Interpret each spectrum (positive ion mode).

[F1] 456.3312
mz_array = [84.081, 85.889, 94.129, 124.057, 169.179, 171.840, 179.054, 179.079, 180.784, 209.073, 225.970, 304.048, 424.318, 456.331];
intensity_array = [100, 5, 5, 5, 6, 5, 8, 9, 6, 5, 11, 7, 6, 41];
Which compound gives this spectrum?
Ranked ion formulas (unconfirmed): C25H46NO6+, score 0.09. Small ions: 84.081 C5H10N+. Commonly read as 84.081 (lysine or pipecolate immonium), though other structures fit. Retention time: 867 s.

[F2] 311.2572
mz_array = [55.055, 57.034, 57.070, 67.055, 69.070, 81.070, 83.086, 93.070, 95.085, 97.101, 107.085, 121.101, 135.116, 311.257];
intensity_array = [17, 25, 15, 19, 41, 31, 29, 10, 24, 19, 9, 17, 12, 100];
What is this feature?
Tentatively the lipid MG 16:1 (C19H36O4, [M+H-H2O]+). Retention time: 867 s.
Assigned peaks: 55.055 = C4H7+ | 57.034 = C3H5O+ | 57.070 = C4H9+ | 67.055 = C5H7+ | 69.070 = C5H9+ | 81.070 = C6H9+ | 83.086 = C6H11+ | 93.070 = C7H9+ | 95.085 = C7H11+ | 97.101 = C7H13+ | 107.085 = C8H11+ | 121.101 = C9H13+ | 135.116 = C10H15+ | 311.257 = precursor

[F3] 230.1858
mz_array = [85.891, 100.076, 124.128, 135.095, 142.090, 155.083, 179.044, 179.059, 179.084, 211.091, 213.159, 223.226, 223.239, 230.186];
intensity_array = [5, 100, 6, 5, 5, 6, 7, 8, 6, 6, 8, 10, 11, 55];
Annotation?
C11H24N3O2+; most likely C11H23N3O2 as [M+H]+. No structure assigned. Retention time: 871 s.
Assigned peaks: 100.076 = C5H10NO+ | 213.159 = C11H21N2O2+ (loss of NH3) | 230.186 = precursor

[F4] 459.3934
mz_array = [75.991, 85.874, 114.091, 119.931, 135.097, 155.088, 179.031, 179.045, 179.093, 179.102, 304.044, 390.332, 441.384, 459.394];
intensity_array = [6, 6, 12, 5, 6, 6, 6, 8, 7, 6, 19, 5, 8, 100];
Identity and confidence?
Mass differences fit H2O to 441.384. Small ions: 114.091 C6H12NO+. Retention time: 874 s.

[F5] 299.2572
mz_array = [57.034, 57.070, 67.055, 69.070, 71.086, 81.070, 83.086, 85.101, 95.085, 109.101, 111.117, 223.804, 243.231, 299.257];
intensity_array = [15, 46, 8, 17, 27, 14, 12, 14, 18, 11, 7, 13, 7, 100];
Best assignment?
Tentatively the lipid MG 15:0 (C18H36O4, [M+H-H2O]+). Retention time: 883 s.
Assigned peaks: 57.034 = C3H5O+ | 57.070 = C4H9+ | 67.055 = C5H7+ | 69.070 = C5H9+ | 71.086 = C5H11+ | 81.070 = C6H9+ | 83.086 = C6H11+ | 85.101 = C6H13+ | 95.085 = C7H11+ | 109.101 = C8H13+ | 111.117 = C8H15+ | 243.231 = C15H31O2+ (loss of C3H4O) | 299.257 = precursor

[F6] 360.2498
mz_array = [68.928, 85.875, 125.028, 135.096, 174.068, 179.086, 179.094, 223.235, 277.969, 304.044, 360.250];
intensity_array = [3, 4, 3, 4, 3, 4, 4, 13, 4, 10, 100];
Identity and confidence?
The ion is C20H35NNaO3+. Another ion of the same compound would help confirm this. Retention time: 890 s.

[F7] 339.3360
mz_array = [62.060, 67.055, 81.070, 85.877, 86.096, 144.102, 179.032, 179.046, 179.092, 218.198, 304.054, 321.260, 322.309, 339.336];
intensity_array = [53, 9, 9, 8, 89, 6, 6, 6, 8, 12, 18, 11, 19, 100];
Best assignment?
C21H43N2O+; most likely C21H42N2O as [M+H]+. No structure assigned. Retention time: 891 s.
Assigned peaks: 62.060 = C2H8NO+ | 67.055 = C5H7+ | 81.070 = C6H9+ | 86.096 = C5H12N+ | 322.309 = C21H40NO+ (loss of NH3) | 339.336 = precursor

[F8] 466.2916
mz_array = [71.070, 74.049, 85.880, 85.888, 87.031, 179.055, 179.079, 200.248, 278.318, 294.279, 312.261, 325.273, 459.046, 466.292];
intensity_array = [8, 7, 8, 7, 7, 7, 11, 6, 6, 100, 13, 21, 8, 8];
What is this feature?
Likely the lipid LPE 17:1 (C22H44NO7P, [M+H]+). Retention time: 893 s.
Assigned peaks: 294.279 = C19H36NO+ | 325.273 = C20H37O3+ | 466.292 = precursor

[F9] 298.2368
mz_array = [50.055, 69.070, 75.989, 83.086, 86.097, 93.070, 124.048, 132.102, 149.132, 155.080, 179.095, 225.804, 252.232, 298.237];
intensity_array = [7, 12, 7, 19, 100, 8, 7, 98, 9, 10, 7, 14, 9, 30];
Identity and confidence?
C17H32NO3+; most likely C17H31NO3 as [M+H]+. No structure assigned. Class: Carboxylic acids and derivatives. Retention time: 894 s.
Assigned peaks: 69.070 = C5H9+ | 83.086 = C6H11+ | 86.097 = C5H12N+ | 93.070 = C7H9+ | 132.102 = C6H14NO2+ | 149.132 = C11H17+ | 252.232 = C16H30NO+ (loss of CH2O2) | 298.237 = precursor

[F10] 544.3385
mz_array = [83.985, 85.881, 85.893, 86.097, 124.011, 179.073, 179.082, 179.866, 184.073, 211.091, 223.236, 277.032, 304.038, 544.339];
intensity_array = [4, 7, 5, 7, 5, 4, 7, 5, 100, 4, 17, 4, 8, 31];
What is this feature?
Tentatively the lipid LPC 20:4 (C28H50NO7P, [M+H]+). Retention time: 895 s.
Assigned peaks: 86.097 = C5H12N+ | 179.082 = C7H16O3P+ | 184.073 = C5H15NO4P+ | 544.339 = precursor

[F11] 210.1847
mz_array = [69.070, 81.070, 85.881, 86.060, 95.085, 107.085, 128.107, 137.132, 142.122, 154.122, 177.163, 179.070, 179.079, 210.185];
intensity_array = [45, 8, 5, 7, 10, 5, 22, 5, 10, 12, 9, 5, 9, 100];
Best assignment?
C13H24NO+; most likely C13H23NO as [M+H]+. No structure assigned. Retention time: 897 s.
Assigned peaks: 69.070 = C5H9+ | 81.070 = C6H9+ | 86.060 = C4H8NO+ | 95.085 = C7H11+ | 107.085 = C8H11+ | 128.107 = C7H14NO+ (loss of C6H10) | 137.132 = C10H17+ (loss of C3H7NO) | 142.122 = C8H16NO+ (loss of C5H8) | 154.122 = C9H16NO+ (loss of C4H8) | 210.185 = precursor
Possible structures for C13H23NO [M+H]+ (probability): 0.14 Labienoxime, C=CC(C)=CCC(C)(C)C(=NO)C(C)C | 0.06 SW-B, CCCCC(C)C=C(C)C=C(C)C(N)=O | 0.80 not listed

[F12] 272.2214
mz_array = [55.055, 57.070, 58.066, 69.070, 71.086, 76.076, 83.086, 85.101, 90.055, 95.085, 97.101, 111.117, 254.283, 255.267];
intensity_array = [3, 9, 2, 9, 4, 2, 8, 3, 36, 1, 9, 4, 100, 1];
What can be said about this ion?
C15H30NO3+; most likely C15H29NO3 as [M+H]+. No structure assigned. Much of the strong signal is not assigned to this ion. Retention time: 909 s.

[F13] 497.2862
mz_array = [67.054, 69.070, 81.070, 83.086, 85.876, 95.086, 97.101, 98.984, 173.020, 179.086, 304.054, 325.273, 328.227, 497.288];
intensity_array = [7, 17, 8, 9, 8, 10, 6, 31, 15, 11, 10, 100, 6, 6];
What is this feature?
Likely the lipid LPG 17:1 (C23H45O9P, [M+H]+). Retention time: 928 s.
Assigned peaks: 67.054 = C5H7+ | 69.070 = C5H9+ | 81.070 = C6H9+ | 83.086 = C6H11+ | 95.086 = C7H11+ | 97.101 = C7H13+ | 98.984 = H4O4P+ | 173.020 = C3H10O6P+ | 179.086 = C14H11+ | 325.273 = C20H37O3+ | 497.288 = precursor

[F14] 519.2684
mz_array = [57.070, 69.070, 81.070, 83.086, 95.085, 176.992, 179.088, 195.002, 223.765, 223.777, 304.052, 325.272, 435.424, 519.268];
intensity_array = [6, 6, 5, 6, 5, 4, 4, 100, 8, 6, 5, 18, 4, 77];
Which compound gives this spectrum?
Tentatively the lipid LPG 17:1 (C23H45O9P, [M+Na]+). Another ion of the same compound would help confirm this. Retention time: 928 s.
Assigned peaks: 57.070 = C4H9+ | 69.070 = C5H9+ | 81.070 = C6H9+ | 83.086 = C6H11+ | 95.085 = C7H11+ | 195.002 = C3H9NaO6P+ | 325.272 = C20H37O3+ | 519.268 = precursor

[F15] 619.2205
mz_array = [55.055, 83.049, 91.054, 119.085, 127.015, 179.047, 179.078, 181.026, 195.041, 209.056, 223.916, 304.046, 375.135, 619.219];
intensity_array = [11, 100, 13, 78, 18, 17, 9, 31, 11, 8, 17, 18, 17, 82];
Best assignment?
Small ions: 119.085 C9H11+, 91.054 C7H7+, 83.049 C5H7O+. Retention time: 928 s.

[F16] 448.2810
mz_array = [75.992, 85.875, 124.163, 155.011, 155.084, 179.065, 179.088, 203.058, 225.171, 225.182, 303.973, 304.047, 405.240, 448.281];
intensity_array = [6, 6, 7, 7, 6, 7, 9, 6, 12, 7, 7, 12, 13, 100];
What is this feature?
The ion is C22H43NO6P+. Another ion of the same compound would help confirm this. Retention time: 932 s.

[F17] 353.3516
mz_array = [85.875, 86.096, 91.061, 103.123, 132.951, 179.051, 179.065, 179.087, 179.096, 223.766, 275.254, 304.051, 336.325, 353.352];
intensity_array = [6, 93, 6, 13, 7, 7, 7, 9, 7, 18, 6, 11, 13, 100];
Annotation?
C22H45N2O+; most likely C22H44N2O as [M+H]+. No structure assigned. Retention time: 935 s.
Assigned peaks: 86.096 = C5H12N+ | 103.123 = C5H15N2+ | 336.325 = C22H42NO+ (loss of NH3) | 353.352 = precursor

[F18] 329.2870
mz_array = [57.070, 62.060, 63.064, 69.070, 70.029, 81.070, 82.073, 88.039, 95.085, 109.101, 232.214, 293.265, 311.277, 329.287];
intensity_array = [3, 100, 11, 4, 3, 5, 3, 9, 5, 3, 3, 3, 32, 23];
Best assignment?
Tentatively the lipid NAE 17:1;O (C19H37NO3, [M+H]+). The selected precursor is its M+1 isotope peak. Retention time: 938 s.

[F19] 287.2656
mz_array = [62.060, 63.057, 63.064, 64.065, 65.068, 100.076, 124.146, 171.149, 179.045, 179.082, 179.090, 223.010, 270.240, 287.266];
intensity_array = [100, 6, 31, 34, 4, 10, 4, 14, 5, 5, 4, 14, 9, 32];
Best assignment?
Unknown. Retention time: 940 s.

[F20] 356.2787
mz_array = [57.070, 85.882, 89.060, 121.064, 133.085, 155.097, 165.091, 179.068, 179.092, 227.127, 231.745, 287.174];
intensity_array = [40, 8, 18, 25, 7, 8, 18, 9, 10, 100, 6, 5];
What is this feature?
Likely CC(C)(C)CC(C)(C)c1ccc(OCCOCCOCCO)cc1 (C20H34O4, [M+NH4]+). Retention time: 941 s.
Assigned peaks: 57.070 = C4H9+ from *C(C)(C)C | 121.064 = C8H9O+ | 165.091 = C10H13O2+ | 227.127 = C12H19O4+ from *c1ccc(OCCOCCOCCO)cc1
Possible structures for C20H34O4 [M+NH4]+ (probability): 0.71 CC(C)(C)CC(C)(C)c1ccc(OCCOCCOCCO)cc1 | 0.29 not listed

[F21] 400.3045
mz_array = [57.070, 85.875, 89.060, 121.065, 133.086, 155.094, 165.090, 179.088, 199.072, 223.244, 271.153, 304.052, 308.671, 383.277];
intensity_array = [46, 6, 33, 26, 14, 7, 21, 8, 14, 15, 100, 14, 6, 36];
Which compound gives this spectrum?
Likely Triton X-45(n=4), CC(C)(C)CC(C)(C)c1ccc(OCCOCCOCCOCCO)cc1 (C22H38O5, [M+NH4]+). Retention time: 942 s.
Assigned peaks: 57.070 = C4H9+ from *C(C)(C)C | 121.065 = C8H9O+ | 165.090 = C10H13O2+ | 271.153 = C14H23O5+ from *c1ccc(OCCOCCOCCOCCO)cc1 | 383.277 = C22H39O5+ (loss of NH3)
Possible structures for C22H38O5 [M+NH4]+ (probability): 0.76 Triton X-45(n=4), CC(C)(C)CC(C)(C)c1ccc(OCCOCCOCCOCCO)cc1 | 0.24 not listed

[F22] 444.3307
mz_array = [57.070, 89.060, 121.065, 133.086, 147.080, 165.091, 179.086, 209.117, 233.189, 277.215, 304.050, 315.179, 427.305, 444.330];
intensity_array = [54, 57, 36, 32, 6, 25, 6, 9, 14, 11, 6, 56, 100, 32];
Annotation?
Likely CC(C)(C)CC(C)(C)c1ccc(OCCOCCOCCOCCOCCO)cc1 (C24H42O6, [M+NH4]+). Class: Benzene and substituted derivatives. Retention time: 942 s.
Assigned peaks: 57.070 = C4H9+ from *C(C)(C)C | 121.065 = C8H9O+ | 147.080 = C10H11O+ | 165.091 = C10H13O2+ | 209.117 = C12H17O3+ | 233.189 = C16H25O+ from *CCOc1ccc(C(C)(C)CC(C)(C)C)cc1 | 315.179 = C16H27O6+ from *c1ccc(OCCOCCOCCOCCOCCO)cc1 | 427.305 = C24H43O6+ (loss of NH3) | 444.330 = precursor
Possible structures for C24H42O6 [M+NH4]+ (probability): 0.75 CC(C)(C)CC(C)(C)c1ccc(OCCOCCOCCOCCOCCO)cc1 | 0.25 not listed

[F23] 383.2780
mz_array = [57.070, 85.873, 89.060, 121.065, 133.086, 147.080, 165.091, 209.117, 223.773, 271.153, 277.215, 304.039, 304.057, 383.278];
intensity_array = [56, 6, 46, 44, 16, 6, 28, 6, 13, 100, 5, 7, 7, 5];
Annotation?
Likely Triton X-45(n=4), CC(C)(C)CC(C)(C)c1ccc(OCCOCCOCCOCCO)cc1 (C22H38O5, [M+H]+). Class: Benzene and substituted derivatives. Retention time: 942 s.
Assigned peaks: 57.070 = C4H9+ from *C(C)(C)C | 121.065 = C8H9O+ | 147.080 = C10H11O+ | 165.091 = C10H13O2+ | 209.117 = C12H17O3+ | 271.153 = C14H23O5+ from *c1ccc(OCCOCCOCCOCCO)cc1 | 277.215 = C18H29O2+ from *CCOCCOc1ccc(C(C)(C)CC(C)(C)C)cc1 | 383.278 = precursor
Possible structures for C22H38O5 [M+H]+ (probability): 0.75 Triton X-45(n=4), CC(C)(C)CC(C)(C)c1ccc(OCCOCCOCCOCCO)cc1 | 0.25 not listed

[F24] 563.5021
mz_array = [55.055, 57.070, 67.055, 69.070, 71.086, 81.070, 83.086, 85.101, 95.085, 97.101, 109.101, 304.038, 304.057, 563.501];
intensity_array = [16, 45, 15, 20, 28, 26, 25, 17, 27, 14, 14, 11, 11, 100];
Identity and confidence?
Ion formula probably C36H67O4+. The call may need more than this one scan. Retention time: 945 s.
Assigned peaks: 55.055 = C4H7+ | 57.070 = C4H9+ | 67.055 = C5H7+ | 69.070 = C5H9+ | 71.086 = C5H11+ | 81.070 = C6H9+ | 83.086 = C6H11+ | 85.101 = C6H13+ | 95.085 = C7H11+ | 97.101 = C7H13+ | 109.101 = C8H13+ | 563.501 = precursor

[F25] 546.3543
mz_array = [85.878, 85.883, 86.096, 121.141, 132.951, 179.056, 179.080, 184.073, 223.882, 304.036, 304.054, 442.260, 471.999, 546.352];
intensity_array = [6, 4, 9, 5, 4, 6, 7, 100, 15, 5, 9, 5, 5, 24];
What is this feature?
C28H53NO7P+; most likely C28H52NO7P as [M+H]+. No structure assigned. Class: Glycerophospholipids. Retention time: 945 s.
Assigned peaks: 86.096 = C5H12N+ | 184.073 = C5H15NO4P+ | 546.352 = precursor

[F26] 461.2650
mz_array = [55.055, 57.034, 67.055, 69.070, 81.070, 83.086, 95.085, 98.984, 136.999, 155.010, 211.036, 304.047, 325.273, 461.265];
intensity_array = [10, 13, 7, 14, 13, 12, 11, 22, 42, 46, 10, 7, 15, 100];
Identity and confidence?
Ion formula probably C23H42O7P+. Another ion of the same compound would help confirm this. Retention time: 946 s.
Assigned peaks: 55.055 = C4H7+ | 57.034 = C3H5O+ | 67.055 = C5H7+ | 69.070 = C5H9+ | 81.070 = C6H9+ | 83.086 = C6H11+ | 95.085 = C7H11+ | 98.984 = H4O4P+ | 136.999 = C3H6O4P+ | 155.010 = C3H8O5P+ | 211.036 = C6H12O6P+ | 325.273 = C20H37O3+ | 461.265 = precursor

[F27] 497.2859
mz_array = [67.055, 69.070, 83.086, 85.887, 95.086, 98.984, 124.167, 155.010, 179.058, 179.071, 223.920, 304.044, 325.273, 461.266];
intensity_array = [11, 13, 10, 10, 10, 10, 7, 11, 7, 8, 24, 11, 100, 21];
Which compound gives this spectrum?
Tentatively the lipid LPG 17:1 (C23H45O9P, [M+H]+). Retention time: 948 s.
Assigned peaks: 67.055 = C5H7+ | 69.070 = C5H9+ | 83.086 = C6H11+ | 95.086 = C7H11+ | 98.984 = H4O4P+ | 155.010 = C3H8O5P+ | 179.071 = C10H11O3+ | 325.273 = C20H37O3+ | 461.266 = C23H42O7P+ (loss of 2 H2O)

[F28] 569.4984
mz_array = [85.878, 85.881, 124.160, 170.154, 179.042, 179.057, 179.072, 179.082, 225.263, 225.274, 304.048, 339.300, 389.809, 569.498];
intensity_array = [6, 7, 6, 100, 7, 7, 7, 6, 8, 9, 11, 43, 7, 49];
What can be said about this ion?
Ranked ion formulas (unconfirmed): C32H65N4O4+, score 0.20. Small ions: 170.154 C10H20NO+. Retention time: 948 s.

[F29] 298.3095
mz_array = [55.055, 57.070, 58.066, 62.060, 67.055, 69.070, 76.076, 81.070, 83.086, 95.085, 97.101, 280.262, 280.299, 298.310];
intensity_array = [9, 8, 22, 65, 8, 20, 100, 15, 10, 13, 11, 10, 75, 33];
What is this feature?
C19H40NO+; most likely C19H39NO as [M+H]+. No structure assigned. Retention time: 951 s.
Assigned peaks: 55.055 = C4H7+ | 57.070 = C4H9+ | 58.066 = C3H8N+ | 62.060 = C2H8NO+ | 67.055 = C5H7+ | 69.070 = C5H9+ | 76.076 = C3H10NO+ | 81.070 = C6H9+ | 83.086 = C6H11+ | 95.085 = C7H11+ | 97.101 = C7H13+ | 280.299 = C19H38N+ (loss of H2O) | 298.310 = precursor
Possible structures for C19H39NO [M+H]+ (probability): 0.07 2-(heptadec-1-enylamino)ethanol, CCCCCCCCCCCCCCCC=CNCCO | 0.06 3-(hexadec-1-enylamino)propan-1-ol, CCCCCCCCCCCCCCC=CNCCCO | 0.87 not listed

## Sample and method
Method: positive ionization, MS/MS, C18 HPLC-HRMS
Run type: pooled QC
Project: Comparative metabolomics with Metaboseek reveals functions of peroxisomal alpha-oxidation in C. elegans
Keywords: metabolomics, C. elegans, alpha-oxidation, beta-oxidation, peroxisome, comparative
